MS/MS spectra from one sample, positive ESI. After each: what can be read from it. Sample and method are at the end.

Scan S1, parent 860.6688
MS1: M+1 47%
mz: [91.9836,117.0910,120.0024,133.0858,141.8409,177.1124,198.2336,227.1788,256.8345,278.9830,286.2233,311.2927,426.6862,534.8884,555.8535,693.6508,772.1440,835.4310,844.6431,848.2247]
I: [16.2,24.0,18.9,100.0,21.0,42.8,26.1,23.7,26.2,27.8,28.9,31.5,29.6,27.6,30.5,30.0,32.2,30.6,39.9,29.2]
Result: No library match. Formula: undetermined. Small ions: 117.0910 C6H13O2+. tR 0.7 min. Collision energy 35.

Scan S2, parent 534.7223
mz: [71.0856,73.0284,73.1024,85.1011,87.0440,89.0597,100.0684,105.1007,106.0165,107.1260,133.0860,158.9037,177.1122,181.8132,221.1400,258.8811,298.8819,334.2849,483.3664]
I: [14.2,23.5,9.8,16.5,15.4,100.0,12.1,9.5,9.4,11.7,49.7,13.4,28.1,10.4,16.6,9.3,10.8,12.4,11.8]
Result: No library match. Formula: undetermined. Small ions: 89.0597 C4H9O2+, 87.0440 C4H7O2+, 85.1011 C6H13+, 73.0284 C3H5O2+, 71.0856 C5H11+. The spectrum may be mixed. tR 1.1 min. Collision energy 35.

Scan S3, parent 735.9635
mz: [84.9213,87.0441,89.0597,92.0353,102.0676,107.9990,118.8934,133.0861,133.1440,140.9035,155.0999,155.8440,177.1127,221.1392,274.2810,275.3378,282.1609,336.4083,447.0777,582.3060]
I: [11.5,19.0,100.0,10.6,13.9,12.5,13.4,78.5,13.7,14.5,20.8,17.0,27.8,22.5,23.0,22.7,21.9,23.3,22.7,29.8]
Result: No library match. Formula: undetermined. Small ions: 89.0597 C4H9O2+, 87.0441 C4H7O2+. tR 1.4 min. Collision energy 35.

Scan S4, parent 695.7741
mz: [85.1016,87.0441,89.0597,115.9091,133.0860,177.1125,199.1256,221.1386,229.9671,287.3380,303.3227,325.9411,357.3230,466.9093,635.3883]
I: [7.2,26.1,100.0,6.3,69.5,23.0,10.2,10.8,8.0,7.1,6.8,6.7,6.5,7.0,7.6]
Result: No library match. Formula: undetermined. Small ions: 89.0597 C4H9O2+, 87.0441 C4H7O2+, 85.1016 C6H13+. tR 1.4 min. Collision energy 35.

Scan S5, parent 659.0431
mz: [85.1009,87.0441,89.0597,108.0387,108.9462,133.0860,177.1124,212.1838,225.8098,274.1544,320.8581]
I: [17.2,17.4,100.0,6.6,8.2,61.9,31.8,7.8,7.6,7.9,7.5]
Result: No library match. Formula: undetermined. Small ions: 89.0597 C4H9O2+, 87.0441 C4H7O2+, 85.1009 C6H13+. tR 1.5 min. Collision energy 35.

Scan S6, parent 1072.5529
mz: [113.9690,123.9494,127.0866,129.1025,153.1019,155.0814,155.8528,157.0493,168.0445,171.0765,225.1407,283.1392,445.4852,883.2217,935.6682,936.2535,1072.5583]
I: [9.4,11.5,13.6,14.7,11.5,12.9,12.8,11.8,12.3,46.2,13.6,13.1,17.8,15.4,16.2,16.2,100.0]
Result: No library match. Formula: undetermined. Small ions: 171.0765 C7H11N2O3+, 155.0814 C7H11N2O2+, 129.1025 C6H13N2O+, 127.0866 C6H11N2O+. tR 1.5 min. Collision energy 35.

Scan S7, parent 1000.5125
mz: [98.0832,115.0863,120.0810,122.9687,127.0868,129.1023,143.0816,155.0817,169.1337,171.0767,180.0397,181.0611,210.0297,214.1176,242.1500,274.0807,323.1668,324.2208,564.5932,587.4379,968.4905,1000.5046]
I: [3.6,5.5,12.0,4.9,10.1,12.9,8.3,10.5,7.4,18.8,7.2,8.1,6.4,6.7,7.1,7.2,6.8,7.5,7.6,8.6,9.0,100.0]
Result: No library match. Formula: undetermined. Small ions: 171.0767 C7H11N2O3+, 169.1337 C9H17N2O+, 155.0817 C7H11N2O2+, 143.0816 C6H11N2O2+, 129.1023 C6H13N2O+, 127.0868 C6H11N2O+, 120.0810 C8H10N+, 115.0863 C5H11N2O+. tR 1.5 min. Collision energy 35.

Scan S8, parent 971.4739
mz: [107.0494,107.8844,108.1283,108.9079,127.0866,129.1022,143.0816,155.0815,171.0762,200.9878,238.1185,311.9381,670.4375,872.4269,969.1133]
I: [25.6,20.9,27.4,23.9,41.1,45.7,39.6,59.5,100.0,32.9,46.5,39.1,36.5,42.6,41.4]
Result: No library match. Formula: undetermined. Small ions: 171.0762 C7H11N2O3+, 155.0815 C7H11N2O2+, 143.0816 C6H11N2O2+, 129.1022 C6H13N2O+, 127.0866 C6H11N2O+, 107.0494 C7H7O+. tR 1.5 min. Collision energy 35.

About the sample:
Sample origin: Homo sapiens
MS platform: Obitrap ID-X Tribrid
Run details: method: reversed-phase C18, positive ESI, lipidomics; decomposition stage: Fresh; time: 2-10 days (fresh, pre-placement); material: tibial bone; clinical group: deceased body donor
Study: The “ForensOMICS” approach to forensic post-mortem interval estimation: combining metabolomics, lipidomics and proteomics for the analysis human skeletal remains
